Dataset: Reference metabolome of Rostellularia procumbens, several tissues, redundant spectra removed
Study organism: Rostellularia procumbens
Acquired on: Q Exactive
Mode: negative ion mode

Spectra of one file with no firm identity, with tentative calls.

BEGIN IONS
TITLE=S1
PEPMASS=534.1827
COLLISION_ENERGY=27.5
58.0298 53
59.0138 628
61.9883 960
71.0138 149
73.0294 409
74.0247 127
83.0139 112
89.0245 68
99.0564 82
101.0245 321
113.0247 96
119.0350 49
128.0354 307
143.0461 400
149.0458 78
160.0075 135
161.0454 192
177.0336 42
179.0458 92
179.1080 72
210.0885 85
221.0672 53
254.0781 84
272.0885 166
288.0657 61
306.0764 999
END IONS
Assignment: By mass alone: 149.0458 C5H9O5-, 143.0461 C5H7N2O3-, 128.0354 C5H6NO3-, 113.0247 C5H5O3-, 101.0245 C4H5O3-, 99.0564 C4H7N2O-, 89.0245 C3H5O3-, 83.0139 C4H3O2-, 74.0247 C2H4NO2-, 73.0294 C3H5O2-, 71.0138 C3H3O2-, 59.0138 C2H3O2-, 58.0298 C2H4NO-.

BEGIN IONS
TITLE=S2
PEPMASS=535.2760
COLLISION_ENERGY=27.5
59.0138 999 C2H3O2-
71.0138 204 C3H3O2-
71.0250 154
72.0093 89
73.0295 138 C3H5O2-
78.9188 49
85.0294 66 C4H5O2-
89.0245 121 C3H5O3-
96.9602 145
101.0245 198 C4H5O3-
113.0243 144 C5H5O3-
116.9286 310
119.0350 71 C4H7O4-
129.1036 52
161.0458 94 C6H9O5-
179.0564 81 C6H11O6-
183.0815 99 C13H11O-
209.0970 55 C15H13O-
224.1080 237
236.1077 88
264.1027 329
281.1296 229
283.1775 57 C12H27O7-
325.1190 426
415.2331 216 C21H35O8-
433.2440 83 C21H37O9-
449.1465 55
491.2652 187
END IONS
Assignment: Ion formula probably C25H43O12-.

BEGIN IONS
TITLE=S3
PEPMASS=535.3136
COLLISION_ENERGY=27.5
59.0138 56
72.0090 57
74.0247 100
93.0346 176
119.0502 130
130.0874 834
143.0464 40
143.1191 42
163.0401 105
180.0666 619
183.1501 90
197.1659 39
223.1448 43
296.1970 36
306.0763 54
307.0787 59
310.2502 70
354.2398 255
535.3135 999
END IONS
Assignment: By mass alone: 143.1191 C7H15N2O-, 130.0874 C6H12NO2-, 93.0346 C6H5O-, 74.0247 C2H4NO2-, 72.0090 C2H2NO2-, 59.0138 C2H3O2-. Often a marker: 93.0346 (phenolate); isomers are possible. Formula candidates: C27H43N4O7- 0.31.

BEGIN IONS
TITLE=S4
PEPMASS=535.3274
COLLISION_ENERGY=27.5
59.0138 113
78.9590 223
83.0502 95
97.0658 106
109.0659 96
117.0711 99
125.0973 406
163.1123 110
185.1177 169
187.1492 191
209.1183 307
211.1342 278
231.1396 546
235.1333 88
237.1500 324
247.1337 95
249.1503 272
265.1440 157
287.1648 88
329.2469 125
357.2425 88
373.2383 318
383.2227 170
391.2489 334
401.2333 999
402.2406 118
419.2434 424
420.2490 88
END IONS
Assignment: By mass alone: 125.0973 C8H13O-, 117.0711 C9H9-, 109.0659 C7H9O-, 97.0658 C6H9O-, 83.0502 C5H7O-, 59.0138 C2H3O2-.

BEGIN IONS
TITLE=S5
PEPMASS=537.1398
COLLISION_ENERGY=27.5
61.9882 43
96.9601 51
104.9772 26
202.9417 73
309.2068 51
345.0403 87
346.0482 41
359.0549 49
360.0654 32
373.0308 119
374.0403 32
375.0518 30 C21H11O7-
387.0493 41
388.0586 161 C22H12O7-•
389.0663 117 C22H13O7-
403.0814 100
414.0714 33
416.0516 47
429.0965 27
431.0767 390 C24H15O8-
445.0934 94 C25H17O8- (loss of C3H8O3)
446.0998 234
448.0794 42
461.1238 472 C26H21O8- (loss of C2H4O3)
463.1035 89 C25H19O9- (loss of C3H6O2)
505.1150 102 C27H21O10- (loss of CH4O)
522.1171 31
537.1401 999 C28H25O11- precursor
END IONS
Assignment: Ion formula probably C28H25O11-.

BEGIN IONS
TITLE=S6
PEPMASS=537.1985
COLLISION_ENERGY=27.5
59.0138 191 C2H3O2-
61.9882 59
71.0138 122 C3H3O2-
89.0243 159 C3H5O3-
101.0245 65 C4H5O3-
109.0296 223 C6H5O2-
125.0243 63 C6H5O3-
136.0166 133 C7H4O3-•
150.0325 51
151.0400 90 C8H7O3-
175.0399 70 C10H7O3-
189.0560 68 C11H9O3-
190.0631 52
191.0716 69 C11H11O3-
195.0664 55 C10H11O4-
267.0661 423 C16H11O4-
279.0664 80 C17H11O4-
282.0897 365 C17H14O4-•
293.0867 54
294.0896 73
297.1128 999 C18H17O4-
312.1010 137 C18H16O5-•
327.1233 693 C19H19O5-
337.0563 71 C15H13O9-
345.1341 458 C19H21O6-
357.1346 143 C20H21O6-
375.1449 709 C20H23O7-
499.1102 192
END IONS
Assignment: Tentatively COc1cc(C2OCC(C(O)c3ccc(OC4OC(CO)C(O)C(O)C4O)c(OC)c3)C2CO)ccc1O or a related isomer (C26H34O12, [M-H]-). Class: Lignan glycosides.
Chance of each structure for C26H34O12 [M-H]-: 0.30 COc1cc(C(O)C2COC(c3ccc(OC4OC(CO)C(O)C(O)C4O)c(OC)c3)C2CO)ccc1O | 0.15 COc1cc(C2OCC(C(O)c3ccc(OC4OC(CO)C(O)C(O)C4O)c(OC)c3)C2CO)ccc1O | 0.03 olivil 4-O-glucopyranoside, COc1cc(CC2(O)COC(c3ccc(OC4OC(CO)C(O)C(O)C4O)c(OC)c3)C2CO)ccc1O | 0.52 something else

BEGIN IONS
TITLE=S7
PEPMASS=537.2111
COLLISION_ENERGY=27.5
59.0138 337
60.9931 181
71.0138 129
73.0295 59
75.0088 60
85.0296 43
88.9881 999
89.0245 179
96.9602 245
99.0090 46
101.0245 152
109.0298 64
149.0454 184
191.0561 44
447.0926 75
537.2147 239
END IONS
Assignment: By mass alone: 149.0454 C5H9O5-, 109.0298 C6H5O2-, 101.0245 C4H5O3-, 89.0245 C3H5O3-, 75.0088 C2H3O3-, 73.0295 C3H5O2-, 71.0138 C3H3O2-, 59.0138 C2H3O2-. Often a marker: 89.0245 (lactate); isomers are possible.

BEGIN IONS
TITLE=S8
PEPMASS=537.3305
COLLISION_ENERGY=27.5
78.9590 195 O3P-
224.0697 69 C7H15NO5P-
255.2328 999 C16H31O2-
480.3093 856 C23H47NO7P- (loss of C2H3NO)
END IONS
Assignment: Likely formula C25H51N2O8P ([M-H]-, ion C25H50N2O8P-). Class: Glycerophospholipids.
Chance of each structure for C25H51N2O8P [M-H]-: 0.15 CCCCCCCCCCCCCCCC(=O)OCC(COP(=O)(O)OCCN(C)C)OC(=O)NC (in silico) | 0.85 something else

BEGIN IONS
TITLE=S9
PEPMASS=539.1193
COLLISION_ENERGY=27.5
57.0344 107 C3H5O-
59.0138 280 C2H3O2-
61.9882 105
69.0345 80 C4H5O-
89.0245 75 C3H5O3-
97.0294 150 C5H5O2-
160.8423 394
279.0278 137
281.0461 88 C16H9O5-
295.0598 80
304.0381 146
307.0253 104
309.0394 205
321.0400 73
322.0490 78
323.0553 80
324.0634 100 C18H12O6-•
332.0331 152
335.0197 237
339.0871 386 C19H15O6-
347.0562 235 C20H11O6-
350.0412 176
362.0802 153 C21H14O6-•
365.0667 391 C20H13O7-
389.0660 103 C22H13O7-
405.0618 104 C22H13O8-
419.1152 284 C24H19O7-
463.1038 999 C25H19O9- (loss of C2H4O3)
END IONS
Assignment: Ion formula probably C27H23O12-.

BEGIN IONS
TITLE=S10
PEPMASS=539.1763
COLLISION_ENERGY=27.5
59.0137 424 C2H3O2-
81.0344 110 C5H5O-
83.0139 91 C4H3O2-
119.0501 101 C8H7O-
123.0452 198 C7H7O2-
125.0245 158 C6H5O3-
135.0452 77 C8H7O2-
137.0243 93 C7H5O3-
147.0451 240 C9H7O2-
149.0244 274 C8H5O3-
161.0242 132 C9H5O3-
163.0402 161 C9H7O3-
177.0189 89 C9H5O4-
179.0352 393 C9H7O4-
181.0502 191 C9H9O4-
191.0349 999 C10H7O4-
217.1204 102
221.0447 125
233.0457 176 C12H9O5-
261.1104 164
287.0915 90
293.0667 950 C14H13O7-
295.0872 140
305.1019 142
317.1031 443 C17H17O6-
353.0873 165 C16H17O9-
419.1333 234
479.1579 215 C23H27O11- (loss of C2H4O2)
END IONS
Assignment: Ion formula probably C25H31O13-.

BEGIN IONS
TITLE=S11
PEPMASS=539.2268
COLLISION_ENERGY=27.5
59.0138 999 C2H3O2-
71.0138 167 C3H3O2-
73.0295 91 C3H5O2-
85.0295 55 C4H5O2-
89.0243 84 C3H5O3-
101.0245 119 C4H5O3-
113.0248 87 C5H5O3-
161.0457 42 C6H9O5-
399.2396 117 C21H35O7-
417.2496 113 C21H37O8-
431.1085 43
459.2629 79
END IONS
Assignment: Ion formula probably C24H40ClO11-.

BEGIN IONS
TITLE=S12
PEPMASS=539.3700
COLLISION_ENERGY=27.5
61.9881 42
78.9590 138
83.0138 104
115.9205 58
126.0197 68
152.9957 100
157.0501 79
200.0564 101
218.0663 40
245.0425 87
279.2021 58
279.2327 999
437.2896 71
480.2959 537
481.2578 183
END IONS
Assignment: Neutral losses: C3H9N to 480.2959. By mass alone: 126.0197 C5H4NO3-, 83.0138 C4H3O2-.

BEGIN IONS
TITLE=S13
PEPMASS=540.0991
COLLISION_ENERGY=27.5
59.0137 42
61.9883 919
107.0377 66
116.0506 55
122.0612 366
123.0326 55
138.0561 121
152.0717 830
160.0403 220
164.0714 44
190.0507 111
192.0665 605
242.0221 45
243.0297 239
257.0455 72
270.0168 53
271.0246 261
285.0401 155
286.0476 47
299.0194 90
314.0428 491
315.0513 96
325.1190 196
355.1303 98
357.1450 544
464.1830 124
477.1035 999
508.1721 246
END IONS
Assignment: By mass alone: 152.0717 C8H10NO2-, 138.0561 C7H8NO2-, 122.0612 C7H8NO-, 116.0506 C8H6N-. Formula candidates: C22H27BrN3O8- 0.08.

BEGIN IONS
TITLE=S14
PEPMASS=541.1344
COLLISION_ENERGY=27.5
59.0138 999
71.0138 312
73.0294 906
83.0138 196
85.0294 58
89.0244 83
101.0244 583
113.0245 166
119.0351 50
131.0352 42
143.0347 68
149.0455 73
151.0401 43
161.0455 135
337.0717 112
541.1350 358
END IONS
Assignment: Formula candidates: C27H25O12- 0.68; C19H29N2O14S- 0.17. Top candidate: [M-H]- of C27H26O12. Under C27H25O12-: fragment formulas: 337.0717 C19H13O6-, 161.0455 C6H9O5-, 151.0401 C8H7O3-, 149.0455 C5H9O5-, 143.0347 C6H7O4-, 131.0352 C5H7O4-, 119.0351 C4H7O4-, 113.0245 C5H5O3-, 101.0244 C4H5O3-, 89.0244 C3H5O3-, 85.0294 C4H5O2-, 83.0138 C4H3O2-, 73.0294 C3H5O2-, 71.0138 C3H3O2-, 59.0138 C2H3O2-.

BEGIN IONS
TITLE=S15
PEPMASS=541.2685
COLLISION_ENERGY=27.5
71.0139 60 C3H3O2-
78.9591 23
78.9858 42 CH3O2S-
79.9573 69
80.9651 550 HO3S-
94.9808 130 CH3O3S-
96.9601 26 HO4S-
106.9808 29 C2H3O3S-
122.9758 24 C2H3O4S-
125.0243 27 C6H5O3-
134.9757 39 C3H3O4S-
148.9915 50 C4H5O4S-
152.9854 38
164.9862 108 C4H5O5S-
206.9967 23 C6H7O6S-
225.0074 172 C6H9O7S-
255.2320 27
299.0439 36 C9H15O9S-
481.2566 23
541.2689 999 C24H45O11S- precursor
END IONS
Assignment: A weak lead: SQMG 15:0, C24H46O11S, [M-H]-.

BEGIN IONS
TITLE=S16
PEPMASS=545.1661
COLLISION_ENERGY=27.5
59.0138 416 C2H3O2-
71.0138 174 C3H3O2-
83.0138 546 C4H3O2-
89.0244 189 C3H5O3-
93.0346 51 C6H5O-
101.0244 71 C4H5O3-
107.0502 46 C7H7O-
121.0295 270 C7H5O2-
125.0245 99 C6H5O3-
233.0663 72 C9H13O7-
251.1651 125 C15H23O3-
293.0877 140 C11H17O9-
341.1027 999 C19H17O6-
342.1060 43
END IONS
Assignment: Ion formula probably C27H29O12-.

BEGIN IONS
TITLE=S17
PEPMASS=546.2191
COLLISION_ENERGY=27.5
59.0138 275 C2H3O2-
61.9883 999
END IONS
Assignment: Ion formula probably C24H36NO13-.

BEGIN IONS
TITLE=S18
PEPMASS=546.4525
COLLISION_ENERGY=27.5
130.0874 999 C6H12NO2-
546.4527 992 C34H60NO4- precursor
END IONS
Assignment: Ion formula probably C34H60NO4-. Class: Fatty Acyls.

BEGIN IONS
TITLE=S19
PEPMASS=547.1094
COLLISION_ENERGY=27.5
59.0138 261 C2H3O2-
71.0138 160 C3H3O2-
73.0295 70 C3H5O2-
88.9880 78 C2HO4-
89.0244 208 C3H5O3-
99.0088 68 C4H3O3-
101.0244 110 C4H5O3-
149.0455 151 C5H9O5-
255.0295 55
284.0327 828 C15H8O6-•
299.0561 999 C16H11O6-
511.2548 61
END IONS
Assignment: [M-H]- of C25H24O14; probably Chrysoeriol 7-O-(6''-malonyl-glucoside), COc1cc(-c2cc(=O)c3c(O)cc(OC4OC(COC(=O)CC(=O)O)C(O)C(O)C4O)cc3o2)ccc1O or a near isomer.
